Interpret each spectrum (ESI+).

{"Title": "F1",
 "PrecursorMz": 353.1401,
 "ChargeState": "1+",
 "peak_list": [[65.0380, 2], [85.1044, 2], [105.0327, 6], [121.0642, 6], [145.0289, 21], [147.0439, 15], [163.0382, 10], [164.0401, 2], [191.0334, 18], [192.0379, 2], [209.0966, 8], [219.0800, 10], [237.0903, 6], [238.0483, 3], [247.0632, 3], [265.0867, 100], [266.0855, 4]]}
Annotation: Ion C21H21O5+, likely [M+H]+ of C21H20O5; structure open. Observed at 453 s.

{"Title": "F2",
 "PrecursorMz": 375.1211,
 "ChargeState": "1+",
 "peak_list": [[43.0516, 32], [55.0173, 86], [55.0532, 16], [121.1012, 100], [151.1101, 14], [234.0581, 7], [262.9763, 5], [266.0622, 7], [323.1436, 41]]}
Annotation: Ion C21H20NaO5+, likely [M+Na]+ of C21H20O5; structure open. This scan alone may not settle the call. (p = 0.81). Observed at 455 s.
Peak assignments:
m/z 55.0173 C3H3O+
m/z 55.0532 C4H7+
m/z 121.1012 C9H13+

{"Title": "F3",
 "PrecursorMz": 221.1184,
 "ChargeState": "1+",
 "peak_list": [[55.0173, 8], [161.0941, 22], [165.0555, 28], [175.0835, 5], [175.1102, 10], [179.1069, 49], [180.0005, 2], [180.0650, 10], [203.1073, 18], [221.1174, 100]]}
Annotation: The ion is C13H17O3+. This scan alone may not settle the call. Observed at 464 s.

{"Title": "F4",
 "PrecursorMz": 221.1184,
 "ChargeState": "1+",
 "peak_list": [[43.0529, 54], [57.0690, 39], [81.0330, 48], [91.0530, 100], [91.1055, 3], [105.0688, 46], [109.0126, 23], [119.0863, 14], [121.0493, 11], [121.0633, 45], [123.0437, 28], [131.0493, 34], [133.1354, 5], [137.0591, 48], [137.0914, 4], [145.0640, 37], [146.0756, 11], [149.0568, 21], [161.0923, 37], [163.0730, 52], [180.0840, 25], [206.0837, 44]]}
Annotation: Ion C13H17O3+, likely [M+H]+ of C13H16O3; structure open. (p = 0.77). Observed at 464 s.
Possible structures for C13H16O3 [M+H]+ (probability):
pibecarb, CC(C)(C)C(=O)OCC(=O)c1ccccc1 (0.09)
2-but-3-en-2-yl-3,4-dimethoxybenzaldehyde, C=CC(C)c1c(C=O)ccc(OC)c1OC (0.03)
other (0.88)
Peak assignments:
m/z 57.0690 C4H9+
m/z 81.0330 C5H5O+
m/z 91.0530 C7H7+
m/z 105.0688 C8H9+
m/z 121.0633 C8H9O+
m/z 123.0437 C7H7O2+ loss of C6H10O
m/z 131.0493 C9H7O+ loss of C4H10O2
m/z 137.0591 C8H9O2+ loss of C5H8O
m/z 145.0640 C10H9O+ loss of C3H8O2

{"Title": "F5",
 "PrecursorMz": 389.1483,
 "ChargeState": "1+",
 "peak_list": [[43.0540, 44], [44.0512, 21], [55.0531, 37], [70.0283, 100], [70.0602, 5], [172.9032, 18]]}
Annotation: Tentative composition C21H22N2NaO4+. This ion alone may not settle the call. (p = 0.51). Observed at 468 s.
Peak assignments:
m/z 43.0540 C3H7+
m/z 55.0531 C4H7+
m/z 70.0283 C3H4NO+

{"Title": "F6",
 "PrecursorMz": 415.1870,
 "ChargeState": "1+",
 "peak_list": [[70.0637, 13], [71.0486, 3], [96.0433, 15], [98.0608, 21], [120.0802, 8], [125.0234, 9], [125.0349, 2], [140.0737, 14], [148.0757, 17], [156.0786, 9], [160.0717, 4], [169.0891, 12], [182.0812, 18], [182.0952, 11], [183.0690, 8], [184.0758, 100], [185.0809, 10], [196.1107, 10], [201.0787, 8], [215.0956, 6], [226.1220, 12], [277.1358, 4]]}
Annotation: By mass alone: 125.0234 C6H5O3+, 120.0802 C8H10N+. Observed at 474 s.

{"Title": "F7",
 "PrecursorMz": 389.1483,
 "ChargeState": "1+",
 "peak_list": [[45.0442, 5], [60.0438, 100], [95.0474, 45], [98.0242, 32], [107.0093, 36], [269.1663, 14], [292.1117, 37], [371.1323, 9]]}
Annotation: Ion C21H22N2NaO4+, likely [M+Na]+ of C21H22N2O4; structure open. This ion alone may not settle the call. (p = 0.80). Observed at 479 s.
Peak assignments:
m/z 60.0438 C2H6NO+
m/z 95.0474 C4H8NaO+
m/z 98.0242 C4H4NO2+

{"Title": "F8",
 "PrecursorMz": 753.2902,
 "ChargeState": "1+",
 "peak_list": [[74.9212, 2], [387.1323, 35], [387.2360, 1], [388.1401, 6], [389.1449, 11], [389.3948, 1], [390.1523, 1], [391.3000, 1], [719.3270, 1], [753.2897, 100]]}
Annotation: Ranked ion formulas (unconfirmed): C41H46NaO12+ 0.09. Observed at 479 s.

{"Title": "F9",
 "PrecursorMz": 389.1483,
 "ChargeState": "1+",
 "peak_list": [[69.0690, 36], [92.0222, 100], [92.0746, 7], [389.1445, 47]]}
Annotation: Ion C21H22N2NaO4+, likely [M+Na]+ of C21H22N2O4; structure open. Class: Isoindoles and derivatives. This ion alone may not settle the call. (p = 0.89). Observed at 484 s.
Peak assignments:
m/z 69.0690 C5H9+
m/z 389.1445 precursor

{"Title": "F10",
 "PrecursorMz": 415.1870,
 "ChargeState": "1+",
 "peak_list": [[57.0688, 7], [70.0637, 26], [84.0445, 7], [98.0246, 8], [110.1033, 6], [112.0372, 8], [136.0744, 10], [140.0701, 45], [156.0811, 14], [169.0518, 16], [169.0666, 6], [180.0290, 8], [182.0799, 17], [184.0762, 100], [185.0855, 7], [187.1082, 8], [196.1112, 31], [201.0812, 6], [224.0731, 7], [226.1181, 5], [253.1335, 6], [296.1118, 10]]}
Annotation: By mass alone: 156.0811 C11H10N+, 84.0445 C4H6NO+, 57.0688 C4H9+. Observed at 485 s.

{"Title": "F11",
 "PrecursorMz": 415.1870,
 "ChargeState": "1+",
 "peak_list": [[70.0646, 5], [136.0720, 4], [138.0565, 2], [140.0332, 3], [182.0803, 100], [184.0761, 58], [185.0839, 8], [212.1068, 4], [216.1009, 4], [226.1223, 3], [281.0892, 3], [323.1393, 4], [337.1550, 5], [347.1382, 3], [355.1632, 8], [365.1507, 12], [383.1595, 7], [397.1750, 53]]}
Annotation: Mass differences fit H2O to 397.1750. Ranked ion formulas (unconfirmed): C22H27N2O6+ 0.86. The first would be C22H26N2O6 as [M+H]+. Assuming C22H27N2O6+: fragment formulas: 397.1750 C22H25N2O5+, 383.1595 C21H23N2O5+, 355.1632 C20H23N2O4+, 337.1550 C20H21N2O3+, 323.1393 C19H19N2O3+, 184.0761 C12H10NO+, 182.0803 C9H12NO3+, 70.0646 C4H8N+. Observed at 492 s.

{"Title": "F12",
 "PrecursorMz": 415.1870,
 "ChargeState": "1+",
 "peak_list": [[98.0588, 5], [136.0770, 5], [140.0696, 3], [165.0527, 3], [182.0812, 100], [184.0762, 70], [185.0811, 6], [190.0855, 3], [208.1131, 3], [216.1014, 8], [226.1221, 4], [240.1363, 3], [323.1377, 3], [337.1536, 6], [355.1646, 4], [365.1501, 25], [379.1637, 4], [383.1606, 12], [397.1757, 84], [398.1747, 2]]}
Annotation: Ranked ion formulas (unconfirmed): C22H27N2O6+ 0.82. The first would be C22H26N2O6 as [M+H]+. Assuming C22H27N2O6+: fragment formulas: 397.1757 C22H25N2O5+, 383.1606 C21H23N2O5+, 365.1501 C21H21N2O4+, 355.1646 C20H23N2O4+, 337.1536 C20H21N2O3+, 226.1221 C15H16NO+, 216.1014 C13H14NO2+, 184.0762 C12H10NO+, 182.0812 C9H12NO3+, 98.0588 C5H8NO+. Observed at 493 s.

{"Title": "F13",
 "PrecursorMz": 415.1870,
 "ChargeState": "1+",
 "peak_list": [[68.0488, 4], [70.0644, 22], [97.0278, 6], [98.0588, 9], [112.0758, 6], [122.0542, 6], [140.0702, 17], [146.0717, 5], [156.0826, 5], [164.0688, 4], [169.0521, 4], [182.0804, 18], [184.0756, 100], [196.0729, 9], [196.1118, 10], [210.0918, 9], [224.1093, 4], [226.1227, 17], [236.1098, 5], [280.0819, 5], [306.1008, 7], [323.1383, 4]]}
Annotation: By mass alone: 112.0758 C6H10NO+, 70.0644 C4H8N+. Observed at 495 s.

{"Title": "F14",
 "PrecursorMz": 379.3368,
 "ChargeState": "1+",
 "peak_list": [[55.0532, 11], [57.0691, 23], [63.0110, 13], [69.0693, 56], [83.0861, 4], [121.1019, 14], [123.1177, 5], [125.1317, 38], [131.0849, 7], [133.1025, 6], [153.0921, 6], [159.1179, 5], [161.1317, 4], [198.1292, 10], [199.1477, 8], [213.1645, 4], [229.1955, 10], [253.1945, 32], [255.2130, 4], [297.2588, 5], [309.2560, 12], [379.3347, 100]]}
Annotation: Tentative composition C28H43+. Class: Steroids and steroid derivatives. (p = 0.88). Observed at 497 s.
Peak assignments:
m/z 55.0532 C4H7+
m/z 57.0691 C4H9+
m/z 69.0693 C5H9+
m/z 83.0861 C6H11+
m/z 125.1317 C9H17+
m/z 131.0849 C10H11+
m/z 161.1317 C12H17+
m/z 199.1477 C15H19+
m/z 229.1955 C17H25+
m/z 253.1945 C19H25+
m/z 309.2560 C23H33+ loss of C5H10
m/z 379.3347 precursor

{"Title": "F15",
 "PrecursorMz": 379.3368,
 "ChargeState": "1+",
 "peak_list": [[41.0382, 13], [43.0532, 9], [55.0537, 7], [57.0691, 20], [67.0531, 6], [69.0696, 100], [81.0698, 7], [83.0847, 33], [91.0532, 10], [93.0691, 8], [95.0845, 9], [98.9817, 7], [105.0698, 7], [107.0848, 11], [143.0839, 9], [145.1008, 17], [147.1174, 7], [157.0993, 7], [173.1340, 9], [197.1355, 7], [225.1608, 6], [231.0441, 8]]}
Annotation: The ion is C28H43+. Class: Steroids and steroid derivatives. This scan alone may not settle the call. (p = 0.98). Observed at 497 s.
Possible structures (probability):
Ergosterol, CC(C)C(C)C=CC(C)C1CCC2C3=CC=C4CC(O)CCC4(C)C3CCC21C as [M+H-H2O]+ (0.23)
CC(C)C(C)C=CC(C)C1CCC2C3C(O)C=C4CC(O)CCC4(C)C3CCC12C as [M+H-2H2O]+ (0.07)
CC1=C(C=CC2=CCCC3(C)C2CCC3C(C)C=CC(C)C(C)C)CC(O)CC1 as [M+H-H2O]+ (0.04)
ergosta-7,22-diene-3beta,6beta-diol, CC(C)C(C)C=CC(C)C1CCC2C3=CC(O)C4CC(O)CCC4(C)C3CCC21C as [M+H-2H2O]+ (0.03)
other (0.63)
Peak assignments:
m/z 41.0382 C3H5+
m/z 43.0532 C3H7+
m/z 55.0537 C4H7+
m/z 57.0691 C4H9+
m/z 67.0531 C5H7+
m/z 69.0696 C5H9+
m/z 81.0698 C6H9+
m/z 83.0847 C6H11+
m/z 91.0532 C7H7+
m/z 93.0691 C7H9+
m/z 95.0845 C7H11+
m/z 105.0698 C8H9+
m/z 107.0848 C8H11+
m/z 145.1008 C11H13+

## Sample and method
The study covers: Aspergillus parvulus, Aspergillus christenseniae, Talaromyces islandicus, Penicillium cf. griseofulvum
Mass spectrometer: 6545 Q-TOF LC/MS
Project: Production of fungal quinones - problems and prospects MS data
